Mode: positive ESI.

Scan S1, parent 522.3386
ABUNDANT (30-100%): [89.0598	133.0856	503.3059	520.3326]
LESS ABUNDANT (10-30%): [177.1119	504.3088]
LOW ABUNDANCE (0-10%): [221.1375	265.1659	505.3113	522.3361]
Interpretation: Small ions: 89.0598 C4H9O2+. Possible markers: 89.0598 (polyethylene glycol unit). RT 2.8 min.

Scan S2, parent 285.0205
ABUNDANT (30-100%): [156.0099 [C4H4N4OS+•]	285.0175 [C10H10ClN4O2S+ (precursor)]]
LESS ABUNDANT (10-30%): [92.0498 [C6H6N+]	108.0437 [C6H6NO+]]
LOW ABUNDANCE (0-10%): [120.0547 [C6H6N3+]	130.0163 [C4H5ClN3+]	157.0125	200.8493	240.1420	249.0464]
Interpretation: [M+H]+ of C10H9ClN4O2S; best candidate, uncertain: Sulfachloropyridazine, Nc1ccc(S(=O)(=O)Nc2ccc(Cl)nn2)cc1. A better scan would help confirm this. (p = 0.69). RT 2.8 min.
Candidates for C10H9ClN4O2S [M+H]+, with the chance of each: Sulfachloropyridazine, Nc1ccc(S(=O)(=O)Nc2ccc(Cl)nn2)cc1 (0.69); Sulfaclozine, Nc1ccc(S(=O)(=O)Nc2cncc(Cl)n2)cc1 (0.15); sulfachlorpyrazine, Nc1ccc(S(=O)(=O)Nc2cnc(Cl)cn2)cc1 (0.04); none of these (0.12)

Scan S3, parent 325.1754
ABUNDANT (30-100%): [164.0709 [C9H10NO2+]	182.0802 [C9H12NO3+]]
LESS ABUNDANT (10-30%): [124.0760 [C7H10NO+]	136.0751 [C8H10NO+]	183.0825]
LOW ABUNDANCE (0-10%): [126.0902 [C7H12NO+]	137.0769	165.0733	177.0573	250.1060	292.1164	325.1786 [C16H25N2O5+ (precursor)]]
Interpretation: Ion C16H25N2O5+, likely [M+H]+ of C16H24N2O5; structure open. A better scan would help confirm this. (p = 0.71). RT 2.8 min.

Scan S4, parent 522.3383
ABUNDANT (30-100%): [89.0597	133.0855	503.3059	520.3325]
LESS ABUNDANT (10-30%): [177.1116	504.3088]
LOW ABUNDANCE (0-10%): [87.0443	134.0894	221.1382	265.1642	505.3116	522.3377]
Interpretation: Small ions: 89.0597 C4H9O2+. Possible markers: 89.0597 (polyethylene glycol unit). RT 2.8 min.

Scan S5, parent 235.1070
ABUNDANT (30-100%): [191.0815 [C10H11N2O2+ (loss of C2H4O)]	217.0961 [C12H13N2O2+ (loss of H2O)]	235.1066 [C12H15N2O3+ (precursor)]]
LESS ABUNDANT (10-30%): [147.0912 [C9H11N2+ (loss of C3H4O3)]	173.0707 [C10H9N2O+ (loss of C2H6O2)]]
LOW ABUNDANCE (0-10%): [83.0492 [C5H7O+]	99.9891	130.0672	131.0665	148.0565	161.1092	162.1094	163.0847	174.0739	176.1016	178.0291	185.0537	185.0899	189.0998	198.0506	207.1172	207.9176]
Interpretation: [M+H]+ of C12H14N2O3; best candidate, uncertain: 4-(2-hydroxyethyl)-6,7-dimethyl-1H-quinoxaline-2,3-dione, Cc1cc2[nH]c(=O)c(=O)n(CCO)c2cc1C. A better scan would help confirm this. (p = 0.54). RT 2.8 min.
Candidates for C12H14N2O3 [M+H]+, with the chance of each: 4-(2-hydroxyethyl)-6,7-dimethyl-1H-quinoxaline-2,3-dione, Cc1cc2[nH]c(=O)c(=O)n(CCO)c2cc1C (0.54); none of these (0.46)

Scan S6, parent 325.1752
ABUNDANT (30-100%): [136.0753 [C8H10NO+]	164.0708 [C9H10NO2+]	182.0806 [C9H12NO3+]]
LESS ABUNDANT (10-30%): [126.0904 [C7H12NO+]	183.0845]
LOW ABUNDANCE (0-10%): [124.0752	137.0793	165.0739	184.0902	250.1048	274.1096	291.1344	296.8769	323.1520]
Interpretation: Ion C16H25N2O5+, likely [M+H]+ of C16H24N2O5; structure open. A better scan would help confirm this. (p = 0.74). RT 2.8 min.

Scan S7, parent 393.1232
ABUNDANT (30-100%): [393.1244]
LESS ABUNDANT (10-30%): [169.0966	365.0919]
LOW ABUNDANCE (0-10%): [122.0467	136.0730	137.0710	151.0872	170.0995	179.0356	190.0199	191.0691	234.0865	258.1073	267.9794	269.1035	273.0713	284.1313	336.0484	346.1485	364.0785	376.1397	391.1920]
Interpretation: Neutral losses: C2H4 to 365.0919. Small ions: 169.0966 C8H13N2O2+, 137.0710 C7H9N2O+. RT 2.8 min.

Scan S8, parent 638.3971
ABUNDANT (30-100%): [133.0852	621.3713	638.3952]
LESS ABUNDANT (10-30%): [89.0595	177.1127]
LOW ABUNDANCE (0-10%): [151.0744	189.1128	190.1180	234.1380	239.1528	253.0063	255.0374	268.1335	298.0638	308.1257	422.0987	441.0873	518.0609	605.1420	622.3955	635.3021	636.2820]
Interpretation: Best ion formula, uncertain: C27H60NO15+. A better scan would help confirm this. RT 2.8 min.

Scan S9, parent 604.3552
ABUNDANT (30-100%): [133.0863	587.3278 [C26H51O14+ (loss of NH3)]	604.3543 [C26H54NO14+ (precursor)]]
LESS ABUNDANT (10-30%): [87.0435 [C4H7O2+]	89.0606	588.3331]
LOW ABUNDANCE (0-10%): [90.0617	99.0439 [C5H7O2+]	137.0579	149.0824	155.0698 [C8H11O3+]	177.1086	178.1179	265.1552	271.1292	301.1097	339.1477	437.2404	486.1399	581.1882	589.3392	591.3521]
Interpretation: Ion C26H54NO14+, likely [M+NH4]+ of C26H50O14; structure open. A better scan would help confirm this. (p = 0.84). RT 2.8 min.

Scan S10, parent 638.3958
ABUNDANT (30-100%): [133.0849	621.3692 [C27H57O15+ (loss of NH3)]	638.3956 [C27H60NO15+ (precursor)]]
LESS ABUNDANT (10-30%): [89.0589 [C4H9O2+]	145.0874	177.1157	622.3689]
LOW ABUNDANCE (0-10%): [101.0616	134.0966	175.0414	181.0524	189.1130	253.0837	279.1417	281.1203	316.1035	318.1114	414.0974	563.7792	569.3064	623.3654	634.1267]
Interpretation: Best ion formula, uncertain: C27H60NO15+. A better scan would help confirm this. (p = 0.84). RT 2.8 min.

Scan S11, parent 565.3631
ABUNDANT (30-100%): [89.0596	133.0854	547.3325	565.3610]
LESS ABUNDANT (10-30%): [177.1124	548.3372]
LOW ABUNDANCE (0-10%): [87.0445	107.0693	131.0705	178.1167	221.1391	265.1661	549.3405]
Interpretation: Small ions: 89.0596 C4H9O2+, 87.0445 C4H7O2+. Possible markers: 89.0596 (polyethylene glycol unit). RT 2.8 min.

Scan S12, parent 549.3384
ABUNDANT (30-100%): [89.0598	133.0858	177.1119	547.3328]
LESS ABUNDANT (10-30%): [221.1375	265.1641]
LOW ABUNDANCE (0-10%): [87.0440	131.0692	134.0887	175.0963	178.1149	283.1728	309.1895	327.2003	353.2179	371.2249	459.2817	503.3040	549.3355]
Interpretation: Small ions: 89.0598 C4H9O2+, 87.0440 C4H7O2+. Possible markers: 89.0598 (polyethylene glycol unit). RT 2.9 min.

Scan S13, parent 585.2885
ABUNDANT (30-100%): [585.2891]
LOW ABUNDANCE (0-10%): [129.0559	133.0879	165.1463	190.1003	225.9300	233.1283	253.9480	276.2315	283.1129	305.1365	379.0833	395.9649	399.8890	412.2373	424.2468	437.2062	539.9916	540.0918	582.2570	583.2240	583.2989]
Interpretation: Best ion formula, uncertain: C24H50KO13+. A better scan would help confirm this. RT 2.9 min.

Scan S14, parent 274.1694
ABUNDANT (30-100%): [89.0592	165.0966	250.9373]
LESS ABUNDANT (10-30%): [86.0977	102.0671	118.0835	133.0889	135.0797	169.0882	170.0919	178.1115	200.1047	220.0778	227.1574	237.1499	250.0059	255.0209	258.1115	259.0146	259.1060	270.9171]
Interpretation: Not annotated. RT 2.9 min.

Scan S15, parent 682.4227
ABUNDANT (30-100%): [682.4216 [C29H64NO16+ (precursor)]]
LESS ABUNDANT (10-30%): [89.0602 [C4H9O2+]	133.0862	177.1122	665.3954 [C29H61O16+ (loss of NH3)]]
LOW ABUNDANCE (0-10%): [117.0936	134.0914	145.0865 [C7H13O3+]	161.1207	189.1132	214.1049	215.0802	222.1434	233.1360	237.1093	271.1167 [C13H19O6+]	324.1595 [C20H22NO3+]	367.2012	396.1172	558.1319	666.3948	667.4008]
Interpretation: Ion C29H64NO16+, likely [M+NH4]+ of C29H60O16; structure open. A better scan would help confirm this. (p = 0.75). RT 2.9 min.

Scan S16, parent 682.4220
ABUNDANT (30-100%): [89.0603 [C4H9O2+]	133.0846	665.3924 [C29H61O16+ (loss of NH3)]	682.4208 [C29H64NO16+ (precursor)]]
LESS ABUNDANT (10-30%): [177.1100	666.3921]
LOW ABUNDANCE (0-10%): [87.0444 [C4H7O2+]	99.0479	101.0627	134.0896	145.0880	171.1075	175.0946	189.1086	219.1318	221.1353	327.0834	342.0904	357.1106	363.1002	483.7338	667.3898]
Interpretation: Ion C29H64NO16+, likely [M+NH4]+ of C29H60O16; structure open. A better scan would help confirm this. (p = 0.78). RT 2.9 min.

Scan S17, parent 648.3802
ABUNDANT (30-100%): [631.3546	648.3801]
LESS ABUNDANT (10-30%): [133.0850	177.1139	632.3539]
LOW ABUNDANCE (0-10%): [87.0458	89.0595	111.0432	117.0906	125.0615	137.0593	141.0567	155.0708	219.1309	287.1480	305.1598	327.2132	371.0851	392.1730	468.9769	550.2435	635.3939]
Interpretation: The ion is C28H58NO15+. A better scan would help confirm this. RT 2.9 min.

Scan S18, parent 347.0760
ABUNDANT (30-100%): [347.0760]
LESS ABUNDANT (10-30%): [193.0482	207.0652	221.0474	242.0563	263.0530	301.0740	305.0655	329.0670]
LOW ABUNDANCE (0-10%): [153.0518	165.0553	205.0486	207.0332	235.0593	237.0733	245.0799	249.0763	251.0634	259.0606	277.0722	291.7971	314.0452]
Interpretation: The ion is C17H15O8+. RT 2.9 min.

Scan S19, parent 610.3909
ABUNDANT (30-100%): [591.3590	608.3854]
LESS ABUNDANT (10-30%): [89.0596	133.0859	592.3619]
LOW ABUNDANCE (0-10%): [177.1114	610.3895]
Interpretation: Small ions: 89.0596 C4H9O2+. Possible markers: 89.0596 (polyethylene glycol unit). RT 2.9 min.

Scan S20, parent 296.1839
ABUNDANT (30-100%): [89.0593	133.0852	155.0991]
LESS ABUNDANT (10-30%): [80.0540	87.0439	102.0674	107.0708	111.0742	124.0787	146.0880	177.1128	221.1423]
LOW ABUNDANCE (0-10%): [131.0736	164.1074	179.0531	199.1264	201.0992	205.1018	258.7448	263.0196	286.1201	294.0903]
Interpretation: Small ions: 89.0593 C4H9O2+, 87.0439 C4H7O2+. Possible markers: 89.0593 (polyethylene glycol unit). RT 2.9 min.

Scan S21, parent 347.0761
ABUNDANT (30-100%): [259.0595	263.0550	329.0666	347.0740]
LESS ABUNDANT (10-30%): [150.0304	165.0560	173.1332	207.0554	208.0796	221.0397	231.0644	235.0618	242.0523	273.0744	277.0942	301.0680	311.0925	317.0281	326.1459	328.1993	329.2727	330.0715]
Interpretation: Best ion formula, uncertain: C17H15O8+. RT 2.9 min.

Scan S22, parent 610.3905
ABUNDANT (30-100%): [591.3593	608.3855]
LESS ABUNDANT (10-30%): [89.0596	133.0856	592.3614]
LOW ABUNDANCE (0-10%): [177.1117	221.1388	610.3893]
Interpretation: Small ions: 89.0596 C4H9O2+. Possible markers: 89.0596 (polyethylene glycol unit). RT 2.9 min.

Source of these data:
Species: Homo sapiens
Mass spectrometer: maXis impact HD
Study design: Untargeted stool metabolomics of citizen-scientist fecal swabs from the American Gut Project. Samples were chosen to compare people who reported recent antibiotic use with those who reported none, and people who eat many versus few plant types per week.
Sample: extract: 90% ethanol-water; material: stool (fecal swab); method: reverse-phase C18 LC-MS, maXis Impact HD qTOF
Dataset: American Gut Phase 1 - Metabolomics
